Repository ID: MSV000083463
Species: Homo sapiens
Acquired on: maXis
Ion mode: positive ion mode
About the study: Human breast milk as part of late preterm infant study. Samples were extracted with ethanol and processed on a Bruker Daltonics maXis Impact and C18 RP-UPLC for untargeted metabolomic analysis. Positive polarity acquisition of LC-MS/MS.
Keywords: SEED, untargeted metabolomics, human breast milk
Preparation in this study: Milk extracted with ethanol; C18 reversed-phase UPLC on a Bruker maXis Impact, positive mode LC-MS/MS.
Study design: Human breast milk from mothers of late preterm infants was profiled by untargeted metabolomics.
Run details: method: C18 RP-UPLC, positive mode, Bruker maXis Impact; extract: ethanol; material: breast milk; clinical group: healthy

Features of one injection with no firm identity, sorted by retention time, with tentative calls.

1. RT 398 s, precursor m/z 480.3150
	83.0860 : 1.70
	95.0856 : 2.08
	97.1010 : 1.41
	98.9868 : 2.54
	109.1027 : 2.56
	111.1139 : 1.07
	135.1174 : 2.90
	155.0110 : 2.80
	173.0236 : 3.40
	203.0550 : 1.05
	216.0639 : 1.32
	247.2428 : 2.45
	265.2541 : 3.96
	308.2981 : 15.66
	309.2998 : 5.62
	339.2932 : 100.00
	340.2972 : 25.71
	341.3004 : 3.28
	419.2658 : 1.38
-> Tentative composition C27H46NO4S+. This spectrum alone may not be enough to confirm it. (p = 0.52).
Ranked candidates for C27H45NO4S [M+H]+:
CSCCNC(=O)CCC(C)C1CCC2C3C(=O)CC4CC(O)CCC4(C)C3CC(O)C12C 0.33
none of these 0.67

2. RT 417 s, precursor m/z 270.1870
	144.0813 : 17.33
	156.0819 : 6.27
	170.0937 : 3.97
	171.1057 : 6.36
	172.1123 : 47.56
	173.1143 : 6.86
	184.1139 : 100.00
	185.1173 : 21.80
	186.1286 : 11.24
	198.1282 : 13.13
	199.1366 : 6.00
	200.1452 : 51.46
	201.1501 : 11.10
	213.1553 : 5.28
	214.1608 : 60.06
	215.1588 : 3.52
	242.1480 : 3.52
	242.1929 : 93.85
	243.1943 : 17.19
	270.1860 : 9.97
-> Formula candidates: C15H28NOS+ (48% of fragment height). Low-mass fragments fit 172.1123 C12H14N+.

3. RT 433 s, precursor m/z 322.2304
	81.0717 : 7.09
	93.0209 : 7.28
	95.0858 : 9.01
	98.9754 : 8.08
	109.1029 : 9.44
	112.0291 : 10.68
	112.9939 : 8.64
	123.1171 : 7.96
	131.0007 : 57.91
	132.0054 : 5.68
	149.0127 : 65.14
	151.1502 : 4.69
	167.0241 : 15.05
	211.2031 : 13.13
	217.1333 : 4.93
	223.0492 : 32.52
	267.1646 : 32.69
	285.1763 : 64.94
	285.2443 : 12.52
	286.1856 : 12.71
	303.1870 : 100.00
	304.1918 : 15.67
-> Low-mass fragments fit 123.1171 C9H15+, 95.0858 C7H11+.

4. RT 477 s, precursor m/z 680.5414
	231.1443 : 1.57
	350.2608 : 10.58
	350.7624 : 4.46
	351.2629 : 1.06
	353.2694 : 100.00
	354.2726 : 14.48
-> Formula candidates: C35H74N3O9+ (90% of fragment height).

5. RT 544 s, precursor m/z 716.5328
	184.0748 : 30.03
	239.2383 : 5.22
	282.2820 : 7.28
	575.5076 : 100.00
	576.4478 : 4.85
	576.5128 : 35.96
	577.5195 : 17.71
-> Formula candidates: C39H74NO10+ (85% of fragment height). Mass differences fit C2H8NO4P to 575.5076.

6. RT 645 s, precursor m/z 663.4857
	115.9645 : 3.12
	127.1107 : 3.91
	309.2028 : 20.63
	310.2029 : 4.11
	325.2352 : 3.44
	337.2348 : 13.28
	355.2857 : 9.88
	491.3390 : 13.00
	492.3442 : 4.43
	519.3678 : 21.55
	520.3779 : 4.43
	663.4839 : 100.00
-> Formula candidates: C36H73O6P2+ (100% of fragment height).
